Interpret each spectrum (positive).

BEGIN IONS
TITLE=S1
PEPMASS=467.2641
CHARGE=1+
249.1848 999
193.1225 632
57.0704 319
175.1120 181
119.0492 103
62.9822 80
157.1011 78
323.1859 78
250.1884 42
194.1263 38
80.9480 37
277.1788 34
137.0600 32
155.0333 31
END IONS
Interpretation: Tentative composition C25H39O8+. RT 238 s.
Peak formulas, by exact mass: 57.0704 = C4H9+; 119.0492 = C8H7O+; 157.1011 = C12H13+; 175.1120 = C12H15O+; 193.1225 = C12H17O2+; 249.1848 = C16H25O2+; 323.1859 = C18H27O5+ loss of C7H12O3

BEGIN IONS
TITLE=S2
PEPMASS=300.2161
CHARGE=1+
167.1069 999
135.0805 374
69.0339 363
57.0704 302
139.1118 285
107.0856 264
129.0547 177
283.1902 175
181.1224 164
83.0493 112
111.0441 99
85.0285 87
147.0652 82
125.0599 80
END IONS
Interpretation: Tentative composition C16H30NO4+. RT 231 s.
Peak formulas, by exact mass: 57.0704 = C4H9+; 69.0339 = C4H5O+; 83.0493 = C5H7O+; 85.0285 = C4H5O2+; 107.0856 = C8H11+ loss of C8H19NO4; 111.0441 = C6H7O2+ loss of C10H23NO2; 125.0599 = C7H9O2+ loss of C9H21NO2; 129.0547 = C6H9O3+ loss of C10H21NO; 135.0805 = C9H11O+ loss of C7H19NO3; 139.1118 = C9H15O+ loss of C7H15NO3; 147.0652 = C6H11O4+ loss of C10H19N; 167.1069 = C10H15O2+ loss of C6H15NO2; 181.1224 = C11H17O2+ loss of C5H13NO2; 283.1902 = C16H27O4+ loss of NH3

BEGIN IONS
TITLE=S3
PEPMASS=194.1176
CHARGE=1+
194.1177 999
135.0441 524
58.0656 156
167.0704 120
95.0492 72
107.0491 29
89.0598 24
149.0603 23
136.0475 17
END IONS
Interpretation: C11H16NO2+; most likely C11H16NO2 as [M]+. No structure assigned. RT 236 s.
Peak formulas, by exact mass: 58.0656 = C3H8N+ loss of C8H8O2; 95.0492 = C6H7O+ loss of C5H9NO; 107.0491 = C7H7O+ loss of C4H9NO; 135.0441 = C8H7O2+ loss of C3H9N; 149.0603 = C9H9O2+ loss of C2H7N; 194.1177 = C11H16NO2+ precursor
Structure candidates for C11H16NO2 [M]+, most likely first: (4-carboxyphenyl)methyl-trimethylazanium, C[N+](C)(C)Cc1ccc(C(=O)O)cc1, p=57%; (3-carboxyphenyl)methyl-trimethylazanium, C[N+](C)(C)Cc1cccc(C(=O)O)c1, p=6%; not listed, p=37%

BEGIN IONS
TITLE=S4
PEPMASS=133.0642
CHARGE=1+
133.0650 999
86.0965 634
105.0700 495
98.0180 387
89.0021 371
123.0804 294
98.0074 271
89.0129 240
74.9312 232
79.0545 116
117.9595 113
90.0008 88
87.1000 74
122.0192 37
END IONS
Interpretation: Losses from the precursor: CO to 105.0700. Small ions: 105.0700 C8H9+, 86.0965 C5H12N+, 79.0545 C6H7+. Possible markers: 86.0965 (leucine or isoleucine immonium). No confident formula. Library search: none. RT 229 s.

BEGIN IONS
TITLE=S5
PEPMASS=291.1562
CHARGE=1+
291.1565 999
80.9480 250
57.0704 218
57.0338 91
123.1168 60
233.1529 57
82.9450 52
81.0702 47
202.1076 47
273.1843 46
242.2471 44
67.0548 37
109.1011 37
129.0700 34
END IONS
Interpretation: Tentative composition C15H24NaO4+. A better scan would help confirm this. RT 239 s.
Peak formulas, by exact mass: 57.0338 = C3H5O+; 57.0704 = C4H9+; 67.0548 = C5H7+; 81.0702 = C6H9+; 109.1011 = C8H13+ loss of C7H11NaO4; 123.1168 = C9H15+ loss of C6H9NaO4; 129.0700 = C10H9+ loss of C5H15NaO4; 233.1529 = C15H21O2+ loss of H3NaO2; 291.1565 = C15H24NaO4+ precursor

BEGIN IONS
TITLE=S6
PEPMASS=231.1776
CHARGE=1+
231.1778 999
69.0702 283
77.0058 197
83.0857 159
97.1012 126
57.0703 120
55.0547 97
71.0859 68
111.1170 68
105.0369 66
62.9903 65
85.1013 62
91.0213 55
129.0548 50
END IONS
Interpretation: C13H27OS+; most likely C13H26OS as [M+H]+. No structure assigned. RT 237 s.
Peak formulas, by exact mass: 55.0547 = C4H7+ loss of C9H20OS; 57.0703 = C4H9+ loss of C9H18OS; 62.9903 = CH3OS+ loss of C12H24; 69.0702 = C5H9+ loss of C8H18OS; 71.0859 = C5H11+ loss of C8H16OS; 77.0058 = C2H5OS+ loss of C11H22; 83.0857 = C6H11+ loss of C7H16OS; 85.1013 = C6H13+ loss of C7H14OS; 91.0213 = C3H7OS+ loss of C10H20; 97.1012 = C7H13+ loss of C6H14OS; 105.0369 = C4H9OS+ loss of C9H18; 111.1170 = C8H15+ loss of C5H12OS; 231.1778 = C13H27OS+ precursor
Structure candidates for C13H26OS [M+H]+, most likely first: 1-sulfinyltridecane, CCCCCCCCCCCCC=S=O, p=11%; not listed, p=89%

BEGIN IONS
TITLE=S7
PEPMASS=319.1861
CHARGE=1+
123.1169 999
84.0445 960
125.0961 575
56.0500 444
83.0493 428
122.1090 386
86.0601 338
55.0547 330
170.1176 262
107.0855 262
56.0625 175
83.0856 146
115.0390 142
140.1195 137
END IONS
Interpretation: C14H27N2O6+; most likely C14H23NO6 as [M+NH4]+. No structure assigned. This ion alone may not settle the call. RT 234 s.
Peak formulas, by exact mass: 55.0547 = C4H7+; 56.0500 = C3H6N+; 83.0493 = C5H7O+; 83.0856 = C6H11+; 84.0445 = C4H6NO+; 86.0601 = C4H8NO+; 107.0855 = C8H11+; 115.0390 = C5H7O3+; 123.1169 = C9H15+ loss of C5H12N2O6; 125.0961 = C8H13O+ loss of C6H14N2O5; 170.1176 = C9H16NO2+ loss of C5H11NO4

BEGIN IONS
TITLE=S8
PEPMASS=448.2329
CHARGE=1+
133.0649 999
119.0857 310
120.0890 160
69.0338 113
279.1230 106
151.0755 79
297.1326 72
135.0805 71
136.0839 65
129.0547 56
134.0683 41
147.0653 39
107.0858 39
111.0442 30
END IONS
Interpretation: C24H34NO7+; most likely C24H30O7 as [M+NH4]+. No structure assigned. RT 231 s.
Peak formulas, by exact mass: 69.0338 = C4H5O+; 119.0857 = C9H11+; 129.0547 = C6H9O3+; 133.0649 = C9H9O+; 135.0805 = C9H11O+; 151.0755 = C9H11O2+; 279.1230 = C15H19O5+ loss of C9H15NO2; 297.1326 = C15H21O6+ loss of C9H13NO

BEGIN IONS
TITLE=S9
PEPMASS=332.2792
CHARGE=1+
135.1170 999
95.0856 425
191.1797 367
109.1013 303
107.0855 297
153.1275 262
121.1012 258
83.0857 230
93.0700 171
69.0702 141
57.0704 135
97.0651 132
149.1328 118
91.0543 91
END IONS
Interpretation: C18H38NO4+; most likely C18H34O4 as [M+NH4]+. No structure assigned. RT 232 s.
Peak formulas, by exact mass: 57.0704 = C4H9+; 69.0702 = C5H9+; 83.0857 = C6H11+; 91.0543 = C7H7+; 93.0700 = C7H9+; 95.0856 = C7H11+; 97.0651 = C6H9O+; 107.0855 = C8H11+; 109.1013 = C8H13+; 121.1012 = C9H13+; 135.1170 = C10H15+ loss of C8H23NO4; 149.1328 = C11H17+ loss of C7H21NO4; 153.1275 = C10H17O+ loss of C8H21NO3
Structure candidates for C18H34O4 [M+NH4]+, most likely first: CC(C)CC(C)(C#CC(C)(CC(C)C)OCCO)OCCO, p=29%; not listed, p=71%

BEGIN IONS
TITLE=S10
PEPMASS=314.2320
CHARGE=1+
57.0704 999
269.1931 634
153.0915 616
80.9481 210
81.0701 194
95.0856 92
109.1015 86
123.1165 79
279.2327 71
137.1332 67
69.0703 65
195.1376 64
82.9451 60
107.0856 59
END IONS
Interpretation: C17H32NO4+; most likely C17H28O4 as [M+NH4]+. No structure assigned. RT 240 s.
Peak formulas, by exact mass: 57.0704 = C4H9+; 69.0703 = C5H9+; 81.0701 = C6H9+; 95.0856 = C7H11+; 107.0856 = C8H11+; 109.1015 = C8H13+; 123.1165 = C9H15+ loss of C8H17NO4; 137.1332 = C10H17+ loss of C7H15NO4; 153.0915 = C9H13O2+ loss of C8H19NO2; 195.1376 = C12H19O2+ loss of C5H13NO2

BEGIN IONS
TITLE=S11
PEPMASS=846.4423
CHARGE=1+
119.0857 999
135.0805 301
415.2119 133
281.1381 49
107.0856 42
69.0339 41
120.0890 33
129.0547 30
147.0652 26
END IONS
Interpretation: Tentative composition C48H64NO12+. This ion alone may not settle the call. RT 232 s.
Peak formulas, by exact mass: 69.0339 = C4H5O+; 107.0856 = C8H11+; 119.0857 = C9H11+; 135.0805 = C9H11O+; 281.1381 = C15H21O5+; 415.2119 = C24H31O6+

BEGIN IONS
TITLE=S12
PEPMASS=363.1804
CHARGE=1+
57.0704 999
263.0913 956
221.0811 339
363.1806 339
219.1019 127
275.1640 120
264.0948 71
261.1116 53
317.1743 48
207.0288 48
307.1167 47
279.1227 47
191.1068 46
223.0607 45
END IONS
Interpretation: C20H27O6+; most likely C20H26O6 as [M+H]+. No structure assigned. RT 237 s.
Peak formulas, by exact mass: 57.0704 = C4H9+; 191.1068 = C12H15O2+ loss of C8H12O4; 207.0288 = C10H7O5+ loss of C10H20O; 219.1019 = C13H15O3+ loss of C7H12O3; 221.0811 = C12H13O4+ loss of C8H14O2; 223.0607 = C11H11O5+ loss of C9H16O; 261.1116 = C15H17O4+ loss of C5H10O2; 263.0913 = C14H15O5+ loss of C6H12O; 275.1640 = C17H23O3+ loss of C3H4O3; 279.1227 = C15H19O5+ loss of C5H8O; 307.1167 = C16H19O6+ loss of C4H8; 317.1743 = C19H25O4+ loss of CH2O2; 363.1806 = C20H27O6+ precursor

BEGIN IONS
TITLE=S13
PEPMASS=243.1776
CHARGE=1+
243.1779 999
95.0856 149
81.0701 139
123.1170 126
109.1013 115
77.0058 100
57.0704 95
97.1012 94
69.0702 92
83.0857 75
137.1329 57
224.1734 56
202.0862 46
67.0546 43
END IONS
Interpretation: C14H27OS+; most likely C14H26OS as [M+H]+. No structure assigned. A better scan would help confirm this. RT 239 s.
Peak formulas, by exact mass: 57.0704 = C4H9+ loss of C10H18OS; 67.0546 = C5H7+ loss of C9H20OS; 69.0702 = C5H9+ loss of C9H18OS; 77.0058 = C2H5OS+ loss of C12H22; 81.0701 = C6H9+ loss of C8H18OS; 83.0857 = C6H11+ loss of C8H16OS; 95.0856 = C7H11+ loss of C7H16OS; 97.1012 = C7H13+ loss of C7H14OS; 109.1013 = C8H13+ loss of C6H14OS; 123.1170 = C9H15+ loss of C5H12OS; 137.1329 = C10H17+ loss of C4H10OS; 243.1779 = C14H27OS+ precursor

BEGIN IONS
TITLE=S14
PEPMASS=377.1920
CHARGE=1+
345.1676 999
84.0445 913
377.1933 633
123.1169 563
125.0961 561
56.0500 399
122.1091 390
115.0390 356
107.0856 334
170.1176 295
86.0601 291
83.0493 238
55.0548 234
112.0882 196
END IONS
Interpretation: Tentative composition C19H30NaO6+. A better scan would help confirm this. RT 236 s.
Peak formulas, by exact mass: 55.0548 = C4H7+; 83.0493 = C5H7O+; 107.0856 = C8H11+; 115.0390 = C5H7O3+; 123.1169 = C9H15+; 125.0961 = C8H13O+; 345.1676 = C18H26NaO5+ loss of CH4O; 377.1933 = C19H30NaO6+ precursor

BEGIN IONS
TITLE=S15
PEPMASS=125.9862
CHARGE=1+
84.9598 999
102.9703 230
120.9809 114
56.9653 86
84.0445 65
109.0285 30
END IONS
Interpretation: Likely calcium adduct ion: CaC3H4NO2+. RT 235 s.

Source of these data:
Source given for the study: environmental samples
Acquired on: Q Exactive
Preparation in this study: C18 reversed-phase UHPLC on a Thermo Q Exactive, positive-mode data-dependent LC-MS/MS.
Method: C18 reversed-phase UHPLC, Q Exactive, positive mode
Data set: EMP 500 Metabolomics
MassIVE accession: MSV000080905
